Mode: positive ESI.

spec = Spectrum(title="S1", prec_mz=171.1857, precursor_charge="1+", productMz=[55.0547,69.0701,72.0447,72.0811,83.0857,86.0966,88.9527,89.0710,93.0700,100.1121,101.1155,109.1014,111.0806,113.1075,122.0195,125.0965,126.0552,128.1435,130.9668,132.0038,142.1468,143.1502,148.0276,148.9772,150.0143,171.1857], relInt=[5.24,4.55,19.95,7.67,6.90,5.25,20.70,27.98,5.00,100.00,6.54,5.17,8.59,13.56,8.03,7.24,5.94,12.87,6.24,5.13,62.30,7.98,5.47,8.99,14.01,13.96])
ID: C10H23N2+; most likely C10H22N2 as [M+H]+. No structure assigned. (p = 0.86). Eluted at 291 s.
Possible structures for C10H22N2 [M+H]+ (probability): N,N,N',N'-tetraethylethene-1,2-diamine, CCN(C=CN(CC)CC)CC (0.14) | none of these (0.86)
Fragment ions: 55.0547: C4H7+ | 69.0701: C5H9+ | 72.0811: C4H10N+ loss of C6H13N | 83.0857: C6H11+ loss of C4H12N2 | 86.0966: C5H12N+ loss of C5H11N | 93.0700: C7H9+ loss of C3H14N2 | 100.1121: C6H14N+ loss of C4H9N | 113.1075: C6H13N2+ loss of C4H10 | 128.1435: C8H18N+ loss of C2H5N | 171.1857: precursor

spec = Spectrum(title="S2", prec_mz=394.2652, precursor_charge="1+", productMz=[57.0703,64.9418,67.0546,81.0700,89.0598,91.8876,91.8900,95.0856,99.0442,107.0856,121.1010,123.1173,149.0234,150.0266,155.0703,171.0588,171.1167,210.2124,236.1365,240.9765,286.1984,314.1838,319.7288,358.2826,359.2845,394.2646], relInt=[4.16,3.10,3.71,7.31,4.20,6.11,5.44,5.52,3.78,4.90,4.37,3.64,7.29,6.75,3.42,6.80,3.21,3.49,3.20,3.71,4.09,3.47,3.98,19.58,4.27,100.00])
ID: Low-mass fragments fit 171.1167 C13H15+, 155.0703 C8H11O3+, 123.1173 C9H15+, 121.1010 C9H13+, 107.0856 C8H11+, 99.0442 C5H7O2+, 95.0856 C7H11+, 89.0598 C4H9O2+, 81.0700 C6H9+, 67.0546 C5H7+, 57.0703 C4H9+. Possible markers: 89.0598 (polyethylene glycol unit). No formula scored well. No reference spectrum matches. Eluted at 294 s.

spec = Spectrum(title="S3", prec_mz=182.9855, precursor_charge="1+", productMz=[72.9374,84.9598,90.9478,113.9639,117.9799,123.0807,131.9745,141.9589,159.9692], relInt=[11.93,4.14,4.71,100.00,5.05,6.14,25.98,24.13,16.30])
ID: Reads as inorganic or metal-containing ion. (p = 0.80). Eluted at 293 s.

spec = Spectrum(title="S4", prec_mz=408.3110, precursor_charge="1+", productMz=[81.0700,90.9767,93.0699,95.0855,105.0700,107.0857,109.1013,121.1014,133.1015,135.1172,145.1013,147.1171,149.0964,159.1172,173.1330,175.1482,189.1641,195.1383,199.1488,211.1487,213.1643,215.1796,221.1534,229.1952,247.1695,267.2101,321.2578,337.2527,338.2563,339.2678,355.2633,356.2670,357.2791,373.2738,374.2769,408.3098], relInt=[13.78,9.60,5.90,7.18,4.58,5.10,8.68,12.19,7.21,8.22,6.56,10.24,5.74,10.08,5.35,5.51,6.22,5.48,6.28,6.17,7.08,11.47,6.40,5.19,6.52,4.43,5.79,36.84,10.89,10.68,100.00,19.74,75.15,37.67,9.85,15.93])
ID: Tentatively 7alpha-hydroxy-3-oxo-5beta-cholan-24-oate, CC(CCC(=O)O)C1CCC2C3C(O)CC4CC(=O)CCC4(C)C3CCC12C or a related isomer (C24H38O4, [M+NH4]+). Likely class: Steroids and steroid derivatives. (p = 0.67). Eluted at 302 s.
Possible structures for C24H38O4 [M+NH4]+ (probability): 7alpha-hydroxy-3-oxo-5beta-cholan-24-oate, CC(CCC(=O)O)C1CCC2C3C(O)CC4CC(=O)CCC4(C)C3CCC12C (0.41) | 12alpha-hydroxy-3-oxo-5beta-cholan-24-oate, CC(CCC(=O)O)C1CCC2C3CCC4CC(=O)CCC4(C)C3CC(O)C12C (0.24) | 3beta-Hydroxy-11-oxo-5beta-cholan-24-oic Acid, CC(CCC(=O)O)C1CCC2C3CCC4CC(O)CCC4(C)C3C(=O)CC12C (0.06) | CC(CCC(=O)O)C1CCC2C3CC(=O)C4CC(O)CCC4(C)C3CCC12C (0.05) | none of these (0.24)
Fragment ions: 81.0700: C6H9+ | 93.0699: C7H9+ | 95.0855: C7H11+ | 105.0700: C8H9+ | 107.0857: C8H11+ | 109.1013: C8H13+ | 121.1014: C9H13+ | 133.1015: C10H13+ | 135.1172: C10H15+ | 145.1013: C11H13+ | 147.1171: C11H15+ | 149.0964: C10H13O+ | 159.1172: C12H15+ | 173.1330: C13H17+ | 175.1482: C13H19+ | 189.1641: C14H21+ | 195.1383: C12H19O2+ | 199.1488: C15H19+ | 211.1487: C16H19+ | 213.1643: C16H21+ | 215.1796: C16H23+ | 221.1534: C14H21O2+ | 229.1952: C17H25+ | 247.1695: C16H23O2+ | 337.2527: C24H33O+ loss of H9NO3 | 355.2633: C24H35O2+ loss of 2 H2O + NH3 | 373.2738: C24H37O3+ loss of H2O + NH3 | 408.3098: precursor

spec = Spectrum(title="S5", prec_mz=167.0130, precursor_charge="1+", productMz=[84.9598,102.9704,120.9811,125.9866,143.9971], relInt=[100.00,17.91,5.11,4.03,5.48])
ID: Reads as inorganic or metal-containing ion. (p = 0.80). Eluted at 293 s.

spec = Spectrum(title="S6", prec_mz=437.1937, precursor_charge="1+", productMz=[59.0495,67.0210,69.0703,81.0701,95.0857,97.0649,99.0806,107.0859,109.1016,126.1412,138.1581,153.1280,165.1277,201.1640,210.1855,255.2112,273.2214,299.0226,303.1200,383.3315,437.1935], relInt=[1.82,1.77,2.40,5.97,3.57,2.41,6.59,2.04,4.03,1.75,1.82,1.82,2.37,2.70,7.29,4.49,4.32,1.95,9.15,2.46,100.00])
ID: Ion formula probably C24H30NaO6+. (p = 0.54). Eluted at 298 s.
Fragment ions: 59.0495: C3H7O+ | 69.0703: C5H9+ | 81.0701: C6H9+ | 95.0857: C7H11+ | 97.0649: C6H9O+ | 99.0806: C6H11O+ | 107.0859: C8H11+ | 109.1016: C8H13+ | 153.1280: C10H17O+ | 165.1277: C11H17O+ | 201.1640: C15H21+ | 255.2112: C19H27+ | 303.1200: C15H20NaO5+ | 437.1935: precursor

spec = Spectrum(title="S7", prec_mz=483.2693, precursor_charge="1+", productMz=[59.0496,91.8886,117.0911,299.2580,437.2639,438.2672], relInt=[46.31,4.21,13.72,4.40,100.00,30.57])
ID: Mass differences fit CH2O2 to 437.2639. Low-mass fragments fit 117.0911 C6H13O2+, 59.0496 C3H7O+. No formula scored well. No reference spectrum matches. Eluted at 296 s.

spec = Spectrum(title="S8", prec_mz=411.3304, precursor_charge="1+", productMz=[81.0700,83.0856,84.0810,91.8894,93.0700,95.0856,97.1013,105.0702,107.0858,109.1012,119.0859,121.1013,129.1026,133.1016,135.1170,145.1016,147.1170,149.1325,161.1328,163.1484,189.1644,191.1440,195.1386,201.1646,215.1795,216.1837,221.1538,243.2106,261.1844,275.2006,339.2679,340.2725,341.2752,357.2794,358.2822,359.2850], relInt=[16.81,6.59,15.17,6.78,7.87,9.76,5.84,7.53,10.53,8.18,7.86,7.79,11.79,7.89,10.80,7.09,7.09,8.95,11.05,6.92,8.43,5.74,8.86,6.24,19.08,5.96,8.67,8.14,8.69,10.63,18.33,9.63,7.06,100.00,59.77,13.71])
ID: [M+NH4]+ of C24H40O4; probably Deoxycholic acid, CC(CCC(=O)O)C1CCC2C3CCC4CC(O)CCC4(C)C3CC(O)C12C or a near isomer. Likely class: Steroids and steroid derivatives. The selected precursor is its M+1 isotope peak. (p = 0.77). Eluted at 299 s.

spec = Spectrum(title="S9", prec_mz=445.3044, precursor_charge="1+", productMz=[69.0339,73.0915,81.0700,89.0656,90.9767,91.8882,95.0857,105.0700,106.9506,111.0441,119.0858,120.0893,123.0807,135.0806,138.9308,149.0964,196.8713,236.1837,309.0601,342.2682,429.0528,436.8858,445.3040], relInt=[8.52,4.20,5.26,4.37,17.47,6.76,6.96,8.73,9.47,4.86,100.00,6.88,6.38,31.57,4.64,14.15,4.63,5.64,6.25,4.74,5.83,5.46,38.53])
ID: Ion formula probably C24H42N2NaO4+. This ion alone may not settle the call. (p = 0.72). Eluted at 288 s.
Fragment ions: 69.0339: C4H5O+ | 81.0700: C6H9+ | 95.0857: C7H11+ | 105.0700: C8H9+ | 111.0441: C6H7O2+ | 119.0858: C9H11+ | 123.0807: C8H11O+ | 135.0806: C9H11O+ | 149.0964: C10H13O+ | 445.3040: precursor

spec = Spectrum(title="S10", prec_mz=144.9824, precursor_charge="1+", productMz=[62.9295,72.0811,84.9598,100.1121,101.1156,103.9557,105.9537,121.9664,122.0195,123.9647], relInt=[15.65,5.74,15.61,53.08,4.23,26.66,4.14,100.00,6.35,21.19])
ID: Reads as inorganic or metal-containing ion. This scan alone may not settle the call. (p = 0.78). Eluted at 301 s.

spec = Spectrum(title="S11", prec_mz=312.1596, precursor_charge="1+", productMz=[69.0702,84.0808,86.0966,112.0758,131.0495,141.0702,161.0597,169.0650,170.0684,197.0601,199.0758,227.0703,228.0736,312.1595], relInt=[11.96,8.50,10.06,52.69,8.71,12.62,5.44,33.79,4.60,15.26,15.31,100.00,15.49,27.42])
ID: Likely Piperettine, O=C(C=CC=CC=Cc1ccc2c(c1)OCO2)N1CCCCC1 (C19H21NO3, [M+H]+). Likely class: Benzodioxoles. (p = 0.72). Eluted at 301 s.
Possible structures for C19H21NO3 [M+H]+ (probability): Piperettine, O=C(C=CC=CC=Cc1ccc2c(c1)OCO2)N1CCCCC1 (0.72) | none of these (0.28)
Fragment ions: 69.0702: C5H9+ | 84.0808: C5H10N+ tetrahydropyridinium (piperidine type) | 86.0966: C5H12N+ (*N1CCCCC1) | 112.0758: C6H10NO+ (*C(=O)N1CCCCC1) | 131.0495: C9H7O+ | 141.0702: C11H9+ | 161.0597: C10H9O2+ | 169.0650: C12H9O+ | 197.0601: C13H9O2+ | 199.0758: C13H11O2+ (*C=CC=CC=Cc1ccc2c(c1)OCO2) | 227.0703: C14H11O3+ (*C(=O)C=CC=CC=Cc1ccc2c(c1)OCO2) | 312.1595: precursor

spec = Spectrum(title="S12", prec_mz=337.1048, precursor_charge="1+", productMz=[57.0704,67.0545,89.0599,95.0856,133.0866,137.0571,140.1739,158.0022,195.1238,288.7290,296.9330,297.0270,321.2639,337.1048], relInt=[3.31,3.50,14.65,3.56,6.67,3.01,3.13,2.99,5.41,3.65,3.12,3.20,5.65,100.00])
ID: Ion formula probably C18H18NaO5+. This ion alone may not settle the call. (p = 0.73). Eluted at 302 s.
Fragment ions: 57.0704: C4H9+ | 67.0545: C5H7+ | 95.0856: C7H11+ | 137.0571: C6H10NaO2+ | 337.1048: precursor

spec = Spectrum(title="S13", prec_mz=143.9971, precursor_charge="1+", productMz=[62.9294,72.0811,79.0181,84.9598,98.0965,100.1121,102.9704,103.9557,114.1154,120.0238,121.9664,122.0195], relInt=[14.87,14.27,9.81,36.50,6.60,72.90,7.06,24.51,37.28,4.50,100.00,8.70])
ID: Low-mass fragments fit 79.0181 C5H3O+. No formula scored well. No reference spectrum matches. Eluted at 290 s.

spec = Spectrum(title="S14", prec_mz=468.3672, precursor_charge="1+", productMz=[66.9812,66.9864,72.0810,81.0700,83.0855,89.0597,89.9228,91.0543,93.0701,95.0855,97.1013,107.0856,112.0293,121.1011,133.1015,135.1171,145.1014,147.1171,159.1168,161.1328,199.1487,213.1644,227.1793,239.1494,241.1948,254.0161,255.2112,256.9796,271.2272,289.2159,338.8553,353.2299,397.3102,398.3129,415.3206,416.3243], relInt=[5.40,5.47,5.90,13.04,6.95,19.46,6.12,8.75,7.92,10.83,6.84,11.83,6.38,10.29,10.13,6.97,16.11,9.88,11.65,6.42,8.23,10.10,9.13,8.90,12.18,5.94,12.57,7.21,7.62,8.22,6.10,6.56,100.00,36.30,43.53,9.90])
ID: Likely trihydroxycholestanoic acid, CC(CCCC(C)C1CCC2C3C(O)CC4CC(O)CCC4(C)C3CC(O)C12C)C(=O)O (C27H46O5, [M+NH4]+). Likely class: Steroids and steroid derivatives. (p = 0.74). Eluted at 299 s.
Possible structures for C27H46O5 [M+NH4]+ (probability): trihydroxycholestanoic acid, CC(CCCC(C)C1CCC2C3C(O)CC4CC(O)CCC4(C)C3CC(O)C12C)C(=O)O (0.74) | CC(CCCC(C)C1CC(O)C2C3C(O)CC4CC(O)CCC4(C)C3CCC12C)C(=O)O (0.03) | none of these (0.23)
Fragment ions: 81.0700: C6H9+ | 83.0855: C6H11+ | 91.0543: C7H7+ | 93.0701: C7H9+ | 95.0855: C7H11+ | 97.1013: C7H13+ | 107.0856: C8H11+ | 121.1011: C9H13+ | 133.1015: C10H13+ | 135.1171: C10H15+ | 145.1014: C11H13+ | 147.1171: C11H15+ | 159.1168: C12H15+ | 161.1328: C12H17+ | 199.1487: C15H19+ | 213.1644: C16H21+ | 227.1793: C17H23+ | 241.1948: C18H25+ | 255.2112: C19H27+ | 271.2272: C16H31O3+ | 397.3102: C27H41O2+ loss of H9NO3 | 415.3206: C27H43O3+ loss of 2 H2O + NH3

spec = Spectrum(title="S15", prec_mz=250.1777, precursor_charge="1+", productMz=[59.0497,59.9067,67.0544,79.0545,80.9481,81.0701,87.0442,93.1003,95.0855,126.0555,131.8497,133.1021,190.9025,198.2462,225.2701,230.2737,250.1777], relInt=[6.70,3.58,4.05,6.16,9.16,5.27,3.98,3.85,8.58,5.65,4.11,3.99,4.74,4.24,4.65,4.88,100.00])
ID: Composition C13H25NNaO2+; not identified further. This ion alone may not settle the call. Eluted at 289 s.

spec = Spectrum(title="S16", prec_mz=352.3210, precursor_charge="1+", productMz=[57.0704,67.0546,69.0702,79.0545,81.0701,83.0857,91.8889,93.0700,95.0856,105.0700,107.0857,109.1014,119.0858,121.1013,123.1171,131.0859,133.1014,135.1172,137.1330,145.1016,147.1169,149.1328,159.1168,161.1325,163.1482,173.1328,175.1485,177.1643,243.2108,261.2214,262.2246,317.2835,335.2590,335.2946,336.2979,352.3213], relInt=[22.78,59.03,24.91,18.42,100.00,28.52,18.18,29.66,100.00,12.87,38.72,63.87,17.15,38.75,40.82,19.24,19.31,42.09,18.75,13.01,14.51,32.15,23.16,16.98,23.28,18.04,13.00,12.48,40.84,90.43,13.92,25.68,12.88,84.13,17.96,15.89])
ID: Tentatively butan-2-yl (9Z,12Z,15Z)-octadeca-9,12,15-trienoate, CCC=CCC=CCC=CCCCCCCCC(=O)OC(C)CC or a related isomer (C22H38O2, [M+NH4]+). (p = 0.51). Eluted at 298 s.
Fragment ions: 57.0704: C4H9+ | 67.0546: C5H7+ | 69.0702: C5H9+ | 79.0545: C6H7+ | 81.0701: C6H9+ | 83.0857: C6H11+ | 93.0700: C7H9+ | 95.0856: C7H11+ | 105.0700: C8H9+ | 107.0857: C8H11+ | 109.1014: C8H13+ | 119.0858: C9H11+ | 121.1013: C9H13+ | 123.1171: C9H15+ | 131.0859: C10H11+ | 133.1014: C10H13+ | 135.1172: C10H15+ | 137.1330: C10H17+ | 145.1016: C11H13+ | 147.1169: C11H15+ | 149.1328: C11H17+ | 159.1168: C12H15+ | 161.1325: C12H17+ | 163.1482: C12H19+ | 173.1328: C13H17+ | 175.1485: C13H19+ | 177.1643: C13H21+ | 317.2835: C22H37O+ loss of H2O + NH3 | 335.2946: C22H39O2+ loss of NH3 | 352.3213: precursor
